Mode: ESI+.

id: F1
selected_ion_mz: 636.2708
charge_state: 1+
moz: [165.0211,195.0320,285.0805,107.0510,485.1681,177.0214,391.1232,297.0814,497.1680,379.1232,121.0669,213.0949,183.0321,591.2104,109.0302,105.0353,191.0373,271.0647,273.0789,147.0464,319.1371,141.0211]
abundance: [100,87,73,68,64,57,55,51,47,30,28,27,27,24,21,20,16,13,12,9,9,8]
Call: Mass differences fit C2H7N to 591.2104. No formula scored well. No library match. RT = 407 s

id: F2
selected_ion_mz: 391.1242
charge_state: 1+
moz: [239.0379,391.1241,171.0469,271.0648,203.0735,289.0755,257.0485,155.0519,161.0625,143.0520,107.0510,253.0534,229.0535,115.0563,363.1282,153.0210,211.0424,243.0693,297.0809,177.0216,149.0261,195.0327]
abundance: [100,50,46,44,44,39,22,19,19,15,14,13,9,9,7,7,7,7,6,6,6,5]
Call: Ranked ion formulas (unconfirmed): C20H24ClN2O2S+ 0.16. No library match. RT = 409 s

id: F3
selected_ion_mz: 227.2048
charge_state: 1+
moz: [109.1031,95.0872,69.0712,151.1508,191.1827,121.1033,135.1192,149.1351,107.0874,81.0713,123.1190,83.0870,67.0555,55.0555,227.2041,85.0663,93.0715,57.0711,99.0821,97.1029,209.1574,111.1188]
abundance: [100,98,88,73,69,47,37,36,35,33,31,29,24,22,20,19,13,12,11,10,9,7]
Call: Mass differences fit 2 H2O to 191.1827. No formula scored well. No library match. RT = 411 s

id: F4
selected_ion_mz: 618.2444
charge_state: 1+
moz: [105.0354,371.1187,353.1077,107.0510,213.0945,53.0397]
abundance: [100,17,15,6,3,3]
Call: Tentative composition C26H45NNaO10S2+. Another ion of the same compound would help confirm this. Much of the strong signal is not assigned to this ion. RT = 425 s

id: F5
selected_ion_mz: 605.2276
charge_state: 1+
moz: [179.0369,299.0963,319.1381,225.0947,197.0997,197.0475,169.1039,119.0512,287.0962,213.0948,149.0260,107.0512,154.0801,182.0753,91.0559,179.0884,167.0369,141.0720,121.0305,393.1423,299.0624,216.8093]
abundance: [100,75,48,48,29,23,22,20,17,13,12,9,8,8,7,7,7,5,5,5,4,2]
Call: Ranked ion formulas (unconfirmed): C27H41O13S+ 0.35. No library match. RT = 427 s

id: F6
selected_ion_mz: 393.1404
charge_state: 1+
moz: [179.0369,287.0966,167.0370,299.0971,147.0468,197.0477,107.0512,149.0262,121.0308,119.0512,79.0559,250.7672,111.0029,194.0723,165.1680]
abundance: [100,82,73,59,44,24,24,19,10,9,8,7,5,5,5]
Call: Ranked ion formulas (unconfirmed): C20H20F3N2O3+ 0.18. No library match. RT = 429 s

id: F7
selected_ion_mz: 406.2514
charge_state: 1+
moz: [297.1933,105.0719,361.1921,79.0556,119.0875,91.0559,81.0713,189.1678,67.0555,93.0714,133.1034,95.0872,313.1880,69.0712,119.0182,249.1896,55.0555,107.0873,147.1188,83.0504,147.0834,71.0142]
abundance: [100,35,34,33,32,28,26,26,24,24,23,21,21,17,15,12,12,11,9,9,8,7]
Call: Mass differences fit C2H7N to 361.1921. Fragments with one fitting formula: 83.0504 C5H7O+, 81.0713 C6H9+, 79.0556 C6H7+, 71.0142 C3H3O2+, 69.0712 C5H9+, 67.0555 C5H7+, 55.0555 C4H7+. No formula scored well. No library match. RT = 435 s

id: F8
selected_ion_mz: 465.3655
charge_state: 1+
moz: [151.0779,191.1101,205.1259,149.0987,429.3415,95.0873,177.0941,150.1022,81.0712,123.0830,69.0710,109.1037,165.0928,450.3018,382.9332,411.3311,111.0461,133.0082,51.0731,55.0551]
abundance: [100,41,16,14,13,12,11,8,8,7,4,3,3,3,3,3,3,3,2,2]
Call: Mass differences fit 2 H2O to 429.3415. Fragments with one fitting formula: 81.0712 C6H9+. No formula scored well. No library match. RT = 436 s

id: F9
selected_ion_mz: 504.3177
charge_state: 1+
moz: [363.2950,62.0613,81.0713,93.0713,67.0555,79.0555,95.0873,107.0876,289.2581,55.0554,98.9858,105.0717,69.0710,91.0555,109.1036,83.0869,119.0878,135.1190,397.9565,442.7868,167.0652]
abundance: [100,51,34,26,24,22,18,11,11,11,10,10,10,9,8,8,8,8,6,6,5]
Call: Mass differences fit C2H8NO4P to 363.2950. Fragments with one fitting formula: 93.0713 C7H9+, 83.0869 C6H11+, 81.0713 C6H9+, 79.0555 C6H7+, 69.0710 C5H9+, 67.0555 C5H7+, 62.0613 C2H8NO+, 55.0554 C4H7+. No formula scored well. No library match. RT = 459 s

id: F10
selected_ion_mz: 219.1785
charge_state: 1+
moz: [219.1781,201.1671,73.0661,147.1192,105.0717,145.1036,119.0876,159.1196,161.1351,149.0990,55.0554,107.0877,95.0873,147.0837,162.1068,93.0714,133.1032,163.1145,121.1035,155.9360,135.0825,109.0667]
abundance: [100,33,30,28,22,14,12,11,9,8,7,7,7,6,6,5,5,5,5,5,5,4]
ann: ["C12H27OS+ (precursor)","C12H25S+ loss of H2O","C4H9O+","C8H19S+ loss of C4H8O",null,"C8H17S+ loss of C4H10O","C6H15S+","C9H19S+ loss of C3H8O","C9H21S+ loss of C3H6O","C7H17OS+ loss of C5H10","C4H7+",null,null,"C7H15OS+ loss of C5H12",null,null,"C7H17S+ loss of C5H10O","C8H19OS+ loss of C4H8",null,null,"C6H15OS+ loss of C6H12",null]
Call: Tentative composition C12H27OS+. Estimated probability 0.67. RT = 469 s

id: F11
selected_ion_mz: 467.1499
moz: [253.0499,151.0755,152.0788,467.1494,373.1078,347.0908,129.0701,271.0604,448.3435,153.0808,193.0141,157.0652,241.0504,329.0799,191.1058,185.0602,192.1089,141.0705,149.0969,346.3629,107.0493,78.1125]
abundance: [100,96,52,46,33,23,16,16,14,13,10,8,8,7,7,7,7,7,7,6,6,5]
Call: Fragments with one fitting formula: 141.0705 C11H9+, 129.0701 C10H9+. No formula scored well. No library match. RT = 476 s

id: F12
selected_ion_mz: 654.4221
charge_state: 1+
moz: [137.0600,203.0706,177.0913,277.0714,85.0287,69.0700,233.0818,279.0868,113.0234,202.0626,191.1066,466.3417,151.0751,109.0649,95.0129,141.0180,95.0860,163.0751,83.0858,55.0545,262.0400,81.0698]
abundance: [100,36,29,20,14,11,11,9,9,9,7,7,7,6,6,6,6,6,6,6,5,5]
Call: Fragments with one fitting formula: 113.0234 C5H5O3+, 95.0860 C7H11+, 95.0129 C5H3O2+, 85.0287 C4H5O2+, 83.0858 C6H11+, 81.0698 C6H9+, 69.0700 C5H9+, 55.0545 C4H7+. No formula scored well. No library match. RT = 497 s

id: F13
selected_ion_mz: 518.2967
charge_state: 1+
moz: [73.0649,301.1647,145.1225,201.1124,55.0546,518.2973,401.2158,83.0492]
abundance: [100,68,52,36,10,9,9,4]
ann: ["C4H9O+","C15H25O6+","C8H17O2+","C10H17O4+","C4H7+","C25H44NO10+ (precursor)","C20H33O8+","C5H7O+"]
Call: Tentative composition C25H44NO10+. Estimated probability 0.65. RT = 531 s.
Chance of each structure for C25H40O10 [M+NH4]+: CC(C)C1OC(=O)C(C(C)C)OC(=O)C(C(C)C)OC(=O)C(C(C)C)OC(=O)C(C(C)C)OC1=O (in silico) 16%; something else 84%

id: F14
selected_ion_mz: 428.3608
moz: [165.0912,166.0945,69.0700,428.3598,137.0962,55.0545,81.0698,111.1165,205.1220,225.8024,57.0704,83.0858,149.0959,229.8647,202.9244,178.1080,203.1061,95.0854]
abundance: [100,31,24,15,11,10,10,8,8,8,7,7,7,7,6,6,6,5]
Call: Fragments with one fitting formula: 111.1165 C8H15+, 95.0854 C7H11+, 83.0858 C6H11+, 81.0698 C6H9+, 69.0700 C5H9+, 57.0704 C4H9+, 55.0545 C4H7+. No formula scored well. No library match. RT = 539 s

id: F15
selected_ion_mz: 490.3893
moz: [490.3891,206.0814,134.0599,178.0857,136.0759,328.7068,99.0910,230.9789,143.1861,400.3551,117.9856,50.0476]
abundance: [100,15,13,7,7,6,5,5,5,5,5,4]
ann: ["C30H52NO4+ (precursor)","C11H12NO3+","C8H8NO+","C10H12NO2+","C8H10NO+",null,null,null,null,null,null,null]
Call: Tentative composition C30H52NO4+. This scan alone may not settle the call. Estimated probability 0.80. RT = 540 s

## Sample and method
Organism: Mus musculus
Mass spectrometer: Q Exactive
Project: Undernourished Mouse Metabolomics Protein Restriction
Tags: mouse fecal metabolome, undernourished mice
